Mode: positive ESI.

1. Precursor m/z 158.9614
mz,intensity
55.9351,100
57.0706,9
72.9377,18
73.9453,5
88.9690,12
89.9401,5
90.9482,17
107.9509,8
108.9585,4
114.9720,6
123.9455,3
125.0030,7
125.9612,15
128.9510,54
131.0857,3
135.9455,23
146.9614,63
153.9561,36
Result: Likely inorganic or metal-containing ion. (p = 0.80). RT 3 s.

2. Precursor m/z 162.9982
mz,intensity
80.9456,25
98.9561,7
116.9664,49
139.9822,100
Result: Likely inorganic or metal-containing ion. (p = 0.80). RT 9 s.

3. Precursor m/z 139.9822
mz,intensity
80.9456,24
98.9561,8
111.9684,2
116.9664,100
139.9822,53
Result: Likely inorganic or metal-containing ion. (p = 0.80). RT 13 s.

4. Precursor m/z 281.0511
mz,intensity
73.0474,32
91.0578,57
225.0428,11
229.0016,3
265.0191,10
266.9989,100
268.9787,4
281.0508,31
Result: Likely siloxane background ion. (p = 0.95). RT 13 s.

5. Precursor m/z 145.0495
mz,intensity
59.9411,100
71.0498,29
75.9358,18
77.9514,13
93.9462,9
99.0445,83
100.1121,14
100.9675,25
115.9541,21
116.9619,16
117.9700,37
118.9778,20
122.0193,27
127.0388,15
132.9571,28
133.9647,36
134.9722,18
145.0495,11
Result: The ion is C6H9O4+. This scan alone may not settle the call. Some main peaks are unassigned, so the spectrum may be mixed. RT 15 s.

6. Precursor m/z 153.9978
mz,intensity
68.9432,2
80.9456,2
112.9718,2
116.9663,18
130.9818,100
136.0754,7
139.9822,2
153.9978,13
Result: Likely inorganic or metal-containing ion. (p = 0.80). RT 15 s.

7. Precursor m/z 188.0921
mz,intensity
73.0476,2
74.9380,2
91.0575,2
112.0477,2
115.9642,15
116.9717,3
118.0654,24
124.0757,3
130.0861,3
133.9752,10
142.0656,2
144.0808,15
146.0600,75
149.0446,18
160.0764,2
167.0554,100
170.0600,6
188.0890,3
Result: Likely siloxane background ion. (p = 0.95). RT 16 s.

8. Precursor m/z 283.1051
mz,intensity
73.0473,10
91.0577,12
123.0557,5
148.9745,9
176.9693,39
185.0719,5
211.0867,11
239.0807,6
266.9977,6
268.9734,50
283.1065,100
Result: The ion is C14H16N2NaO3+. This ion alone may not settle the call. RT 16 s.

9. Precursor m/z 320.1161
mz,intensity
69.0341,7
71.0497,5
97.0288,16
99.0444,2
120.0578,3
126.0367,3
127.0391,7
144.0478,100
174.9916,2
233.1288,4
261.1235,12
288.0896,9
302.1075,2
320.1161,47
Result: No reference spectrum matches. Candidate ion formulas, none certain: C13H22NO6S+ (score 0.50, explains 57%). By mass alone: 127.0391 C6H7O3+, 97.0288 C5H5O2+, 69.0341 C4H5O+. RT 17 s.

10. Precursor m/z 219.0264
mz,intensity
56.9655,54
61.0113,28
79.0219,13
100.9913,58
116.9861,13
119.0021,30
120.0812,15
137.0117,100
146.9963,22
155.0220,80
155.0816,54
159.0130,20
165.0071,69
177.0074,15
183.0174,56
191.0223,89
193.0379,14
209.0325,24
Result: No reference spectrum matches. Formula: undetermined. RT 17 s.

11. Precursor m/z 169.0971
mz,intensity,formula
56.9655,9,
70.0658,87,C4H8N+ (C4H5NO2 lost)
72.0450,8,C3H6NO+ (C5H7NO lost)
73.0290,4,C3H5O2+ (C5H8N2 lost)
96.0813,3,
98.0128,2,
98.0604,16,C5H8NO+ (C3H5NO lost)
98.9758,4,
107.0178,2,
110.0127,4,
116.9861,3,
119.0179,8,
125.1075,3,
128.0231,12,
137.0284,3,
141.1023,8,C7H13N2O+ (CO lost)
152.0708,2,
169.0974,100,C8H13N2O2+ precursor
Result: [M+H]+ of C8H12N2O2; best candidate, uncertain: Cyclo(-Ala-Pro), CC1N=C(O)C2CCCN2C1=O. Likely class: Carboxylic acids and derivatives. (p = 0.68). RT 18 s.
Ranked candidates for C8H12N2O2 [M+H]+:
- Cyclo(-Ala-Pro), CC1N=C(O)C2CCCN2C1=O (0.68)
- none of these (0.32)

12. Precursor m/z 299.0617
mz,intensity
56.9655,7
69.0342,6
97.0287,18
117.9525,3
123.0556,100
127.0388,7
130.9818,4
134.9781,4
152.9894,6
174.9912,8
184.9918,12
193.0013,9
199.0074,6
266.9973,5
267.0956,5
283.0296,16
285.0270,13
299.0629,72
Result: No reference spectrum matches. Formula: undetermined. By mass alone: 127.0388 C6H7O3+, 97.0287 C5H5O2+. RT 20 s.

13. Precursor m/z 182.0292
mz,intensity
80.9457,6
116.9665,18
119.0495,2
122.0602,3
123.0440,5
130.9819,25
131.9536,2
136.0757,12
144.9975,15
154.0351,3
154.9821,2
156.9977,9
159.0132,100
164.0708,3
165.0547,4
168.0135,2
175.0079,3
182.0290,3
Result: Likely inorganic or metal-containing ion. This scan alone may not settle the call. (p = 0.78). RT 20 s.

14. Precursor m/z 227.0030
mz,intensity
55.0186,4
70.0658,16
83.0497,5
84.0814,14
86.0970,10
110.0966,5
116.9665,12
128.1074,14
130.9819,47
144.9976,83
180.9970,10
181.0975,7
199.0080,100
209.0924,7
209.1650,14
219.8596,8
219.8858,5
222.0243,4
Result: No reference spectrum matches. Formula: undetermined. Mass differences fit CO to 199.0080, CH2O2 to 180.9970. RT 22 s.

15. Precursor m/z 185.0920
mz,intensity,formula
60.0451,28,C2H6NO+ (C6H7NO2 lost)
69.0342,8,C4H5O+ (C4H8N2O2 lost)
70.0658,100,C4H8N+ (C4H5NO3 lost)
81.0339,18,C5H5O+ (C3H8N2O2 lost)
97.0286,9,C5H5O2+ (C3H8N2O lost)
98.0608,9,C5H8NO+ (C3H5NO2 lost)
117.9800,11,
125.0233,9,C6H5O3+ (C2H8N2 lost)
125.0710,10,C6H9N2O+ (C2H4O2 lost)
130.9823,32,
132.9667,8,
139.0869,11,C7H11N2O+ (CH2O2 lost)
144.9977,12,
153.0184,14,
156.9971,8,
157.0969,26,C7H13N2O2+ (CO lost)
167.0815,8,C8H11N2O2+ (H2O lost)
185.0915,59,C8H13N2O3+ precursor
Result: Likely formula C8H12N2O3 ([M+H]+, ion C8H13N2O3+). (p = 0.83). RT 23 s.
Ranked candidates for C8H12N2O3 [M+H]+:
- O=C1NC(CO)C(=O)N2CCCC12 (0.45)
- none of these (0.55)

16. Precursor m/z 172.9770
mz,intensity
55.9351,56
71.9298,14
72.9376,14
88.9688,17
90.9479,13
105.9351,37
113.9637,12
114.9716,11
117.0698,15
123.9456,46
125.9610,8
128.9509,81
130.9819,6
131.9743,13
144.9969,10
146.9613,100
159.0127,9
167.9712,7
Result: Likely inorganic or metal-containing ion. (p = 0.80). RT 24 s.

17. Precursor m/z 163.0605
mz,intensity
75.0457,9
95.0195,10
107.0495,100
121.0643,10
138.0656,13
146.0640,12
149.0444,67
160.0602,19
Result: Likely siloxane background ion. (p = 0.95). RT 27 s.

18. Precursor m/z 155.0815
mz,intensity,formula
55.9349,2,
68.0501,3,
70.0657,6,C4H8N+ (C3H3NO2 lost)
80.9456,6,
82.0657,7,C5H8N+ (C2H3NO2 lost)
96.0448,4,
99.0921,4,
110.0602,3,
113.0712,100,C5H9N2O+ (C2H2O lost)
114.0552,27,C5H8NO2+ (C2H3N lost)
116.9665,22,
127.0867,7,C6H11N2O+ (CO lost)
130.9819,13,
131.9533,7,
144.9612,4,
144.9974,12,
155.0815,52,C7H11N2O2+ precursor
Result: Likely formula C7H10N2O2 ([M+H]+, ion C7H11N2O2+). (p = 0.83). RT 28 s.

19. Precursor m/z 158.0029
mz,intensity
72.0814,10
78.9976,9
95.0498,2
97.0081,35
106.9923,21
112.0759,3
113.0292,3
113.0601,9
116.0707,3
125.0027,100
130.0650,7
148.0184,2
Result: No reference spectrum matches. Formula: undetermined. RT 32 s.

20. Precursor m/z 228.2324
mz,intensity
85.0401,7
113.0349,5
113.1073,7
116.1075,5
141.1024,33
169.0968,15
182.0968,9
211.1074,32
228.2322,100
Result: Best ion formula, uncertain: C14H30NO+. This scan alone may not settle the call. RT 32 s.

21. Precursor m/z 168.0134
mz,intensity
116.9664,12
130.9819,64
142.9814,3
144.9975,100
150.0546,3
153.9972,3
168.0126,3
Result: Likely inorganic or metal-containing ion. This scan alone may not settle the call. (p = 0.78). RT 36 s.

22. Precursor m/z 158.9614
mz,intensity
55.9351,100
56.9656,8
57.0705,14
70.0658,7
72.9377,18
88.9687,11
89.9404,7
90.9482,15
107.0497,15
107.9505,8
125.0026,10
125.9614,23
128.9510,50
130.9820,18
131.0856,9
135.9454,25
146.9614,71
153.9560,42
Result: Likely inorganic or metal-containing ion. (p = 0.80). RT 37 s.

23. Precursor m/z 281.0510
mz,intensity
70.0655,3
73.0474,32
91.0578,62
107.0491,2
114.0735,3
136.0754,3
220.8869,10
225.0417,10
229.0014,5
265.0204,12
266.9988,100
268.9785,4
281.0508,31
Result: Likely siloxane background ion. (p = 0.95). RT 39 s.

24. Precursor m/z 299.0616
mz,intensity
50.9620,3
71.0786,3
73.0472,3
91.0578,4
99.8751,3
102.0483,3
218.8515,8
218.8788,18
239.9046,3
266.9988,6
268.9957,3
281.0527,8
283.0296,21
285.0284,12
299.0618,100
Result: Likely metal adduct ion. (p = 0.52). RT 41 s.

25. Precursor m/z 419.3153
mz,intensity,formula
57.0706,43,C4H9+
71.0861,100,C5H11+
85.1017,44,C6H13+
149.0233,71,C8H5O3+
159.1781,4,
303.3190,9,
307.0009,4,
401.0285,6,
408.7157,4,
Result: Likely formula C26H42O4 ([M+H]+, ion C26H43O4+). (p = 0.97). RT 41 s.
Ranked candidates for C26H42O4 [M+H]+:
- Diisononyl phthalate, CC(C)CCCCCCOC(=O)c1ccccc1C(=O)OCCCCCCC(C)C (0.30)
- Bis(3,5,5-trimethylhexyl) phthalate, CC(CCOC(=O)c1ccccc1C(=O)OCCC(C)CC(C)(C)C)CC(C)(C)C (0.05)
- bis(2,4-dimethylheptyl) benzene-1,2-dicarboxylate, CCCC(C)CC(C)COC(=O)c1ccccc1C(=O)OCC(C)CC(C)CCC (0.03)
- none of these (0.62)

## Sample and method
Listed for the study as a whole: Botrytis cinerea, Bacillus subtilis
Acquired on: Q Exactive HF
Method: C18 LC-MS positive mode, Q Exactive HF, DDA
Title: Botrytis-Bacillus - Interaction
